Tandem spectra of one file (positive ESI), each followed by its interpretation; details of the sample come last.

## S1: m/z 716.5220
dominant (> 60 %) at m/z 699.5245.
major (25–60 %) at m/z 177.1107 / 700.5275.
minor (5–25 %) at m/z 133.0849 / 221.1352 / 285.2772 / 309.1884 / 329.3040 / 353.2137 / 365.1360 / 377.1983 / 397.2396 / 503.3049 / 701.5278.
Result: Ion formula probably C35H74NO13+. It comes off at 7.2 min.

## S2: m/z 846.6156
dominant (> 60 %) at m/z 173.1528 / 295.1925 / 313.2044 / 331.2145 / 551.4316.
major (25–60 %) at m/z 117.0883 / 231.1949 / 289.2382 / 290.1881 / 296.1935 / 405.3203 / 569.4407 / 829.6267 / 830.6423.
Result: Ion formula probably C46H89NO10P+. This scan alone may not settle the call. Estimated probability 0.70. It comes off at 7.6 min.
Peaks:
  173.1528 = C10H21O2+
  231.1949 = C13H27O3+
  405.3203 = C22H45O6+
  551.4316 = C33H59O6+
  569.4407 = C33H61O7+

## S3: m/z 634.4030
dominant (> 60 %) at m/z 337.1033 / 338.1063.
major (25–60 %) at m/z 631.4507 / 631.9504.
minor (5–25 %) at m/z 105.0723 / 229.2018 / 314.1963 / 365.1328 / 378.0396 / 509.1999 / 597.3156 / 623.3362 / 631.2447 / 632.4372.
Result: Ion formula probably C32H61NO9P+. This scan alone may not settle the call. It comes off at 7.0 min.

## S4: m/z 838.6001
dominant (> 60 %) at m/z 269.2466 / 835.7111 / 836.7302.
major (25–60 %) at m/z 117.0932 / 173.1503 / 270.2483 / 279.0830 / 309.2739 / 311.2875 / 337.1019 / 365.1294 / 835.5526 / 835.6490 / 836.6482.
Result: Ion formula probably C45H85NNaO11+. This ion alone may not settle the call. It comes off at 9.7 min.

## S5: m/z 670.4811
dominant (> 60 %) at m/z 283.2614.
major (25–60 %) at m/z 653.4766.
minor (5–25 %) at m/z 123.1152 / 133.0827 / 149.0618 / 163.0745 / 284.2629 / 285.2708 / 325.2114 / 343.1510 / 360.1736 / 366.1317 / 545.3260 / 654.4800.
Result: Ion formula probably C37H69NO7P+. Estimated probability 0.58. It comes off at 7.6 min.
Peaks:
  123.1152 = C9H15+
  163.0745 = C10H11O2+
  283.2614 = C18H35O2+

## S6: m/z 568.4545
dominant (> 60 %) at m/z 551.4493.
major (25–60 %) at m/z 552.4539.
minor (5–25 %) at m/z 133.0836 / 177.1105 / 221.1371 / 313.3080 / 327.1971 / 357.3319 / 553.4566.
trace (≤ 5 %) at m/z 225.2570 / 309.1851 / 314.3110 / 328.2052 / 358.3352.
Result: Ion formula probably C33H62NO6+. The call may need more than this one scan. Estimated probability 0.61. It comes off at 8.0 min.
Peaks:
  225.2570 = C16H33+
  309.1851 = C21H25O2+
  313.3080 = C20H41O2+
  357.3319 = C22H45O3+

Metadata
Species: Homo sapiens
MS platform: maXis
Study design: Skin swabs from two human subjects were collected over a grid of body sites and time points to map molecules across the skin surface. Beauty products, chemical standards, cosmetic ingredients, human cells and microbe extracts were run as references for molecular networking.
Sample metadata: material: skin swab
Data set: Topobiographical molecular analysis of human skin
